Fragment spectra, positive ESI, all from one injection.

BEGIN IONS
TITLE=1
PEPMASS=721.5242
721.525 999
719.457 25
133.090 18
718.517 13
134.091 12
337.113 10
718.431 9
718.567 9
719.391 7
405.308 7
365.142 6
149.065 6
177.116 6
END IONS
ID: Best ion formula, uncertain: C40H74NaO9+. This ion alone may not settle the call. Retention 469 s.

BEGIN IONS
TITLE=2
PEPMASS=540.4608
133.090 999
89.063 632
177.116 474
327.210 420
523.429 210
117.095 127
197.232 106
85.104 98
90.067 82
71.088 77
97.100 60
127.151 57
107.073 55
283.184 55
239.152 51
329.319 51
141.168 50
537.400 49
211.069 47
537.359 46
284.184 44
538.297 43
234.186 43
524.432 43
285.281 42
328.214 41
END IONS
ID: Best ion formula, uncertain: C32H62NO5+. A better scan would help confirm this. Retention 473 s.

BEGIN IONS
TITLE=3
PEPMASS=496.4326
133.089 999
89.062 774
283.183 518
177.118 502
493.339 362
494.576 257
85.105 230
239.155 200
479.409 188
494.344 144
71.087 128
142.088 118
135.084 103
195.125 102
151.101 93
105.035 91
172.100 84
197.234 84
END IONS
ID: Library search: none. No confident formula. Neutral losses: NH3 to 479.409. Fragments with one fitting formula: 71.087 C5H11+. Retention 474 s.

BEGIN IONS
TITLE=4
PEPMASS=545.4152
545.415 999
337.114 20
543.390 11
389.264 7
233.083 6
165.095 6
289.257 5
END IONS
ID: Best ion formula, uncertain: C32H58NaO5+. This ion alone may not settle the call. Retention 479 s.

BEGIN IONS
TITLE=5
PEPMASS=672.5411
133.090 999
89.063 567
177.118 480
655.514 284 C38H71O8+ (NH3 lost)
672.540 227 C38H74NO8+ (precursor)
285.283 177 C18H37O2+
221.144 152
197.232 121
329.313 87
669.442 87
459.291 85
134.094 84
656.516 76
85.104 73 C6H13+
241.258 73
117.094 67
227.134 65
141.169 60
71.087 58 C5H11+
161.124 58
113.137 58
670.445 50
355.294 49
127.150 49 C9H19+
286.282 47
327.212 43 C25H27+
198.234 43
265.171 43
111.118 40 C8H15+
END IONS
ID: Best ion formula, uncertain: C38H74NO8+. A better scan would help confirm this. Retention 482 s.

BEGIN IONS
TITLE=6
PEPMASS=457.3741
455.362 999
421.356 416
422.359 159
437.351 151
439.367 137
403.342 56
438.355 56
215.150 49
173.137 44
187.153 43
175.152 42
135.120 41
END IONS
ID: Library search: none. No confident formula. Neutral losses: H2O to 439.367, 2 H2O to 421.356. Retention 485 s.

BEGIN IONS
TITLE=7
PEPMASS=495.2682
495.267 999 C30H40O4P+ (precursor)
493.342 814
441.220 638 C26H34O4P+ (C4H6 lost)
439.203 423 C26H32O4P+ (C4H8 lost)
385.156 294 C22H26O4P+
133.092 207
89.062 190
440.210 150
283.181 139
177.117 125
383.142 123 C22H24O4P+
386.152 96
329.096 75 C18H18O4P+
442.221 70
479.404 67
END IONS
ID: Best ion formula, uncertain: C30H40O4P+. A better scan would help confirm this. Retention 485 s.
Candidates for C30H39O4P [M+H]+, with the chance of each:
- tris(4-tert-butylphenyl) phosphate, CC(C)(C)c1ccc(OP(=O)(Oc2ccc(C(C)(C)C)cc2)Oc2ccc(C(C)(C)C)cc2)cc1: 25%
- tris[4-(2-methylpropyl)phenyl] phosphate, CC(C)Cc1ccc(OP(=O)(Oc2ccc(CC(C)C)cc2)Oc2ccc(CC(C)C)cc2)cc1: 9%
- Tris(tert-butylphenyl) phosphate, CC(C)(C)c1ccccc1OP(=O)(Oc1ccccc1C(C)(C)C)Oc1ccccc1C(C)(C)C: 4%
- none of these: 62%

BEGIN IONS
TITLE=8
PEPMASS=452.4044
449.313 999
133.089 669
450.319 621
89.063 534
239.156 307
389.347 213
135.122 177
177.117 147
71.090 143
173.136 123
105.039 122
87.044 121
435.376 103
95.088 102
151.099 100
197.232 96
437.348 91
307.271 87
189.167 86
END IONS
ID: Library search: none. No confident formula. Fragments with one fitting formula: 95.088 C7H11+, 87.044 C4H7O2+. Retention 488 s.

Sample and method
Sample origin: Homo sapiens
Mass spectrometer: maXis
Preparation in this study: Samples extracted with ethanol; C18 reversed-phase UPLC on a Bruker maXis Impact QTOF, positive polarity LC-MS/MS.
Clinical group: healthy late preterm infant
Method: C18 RP-UPLC maXis Impact positive mode
Material: oral cavity swab
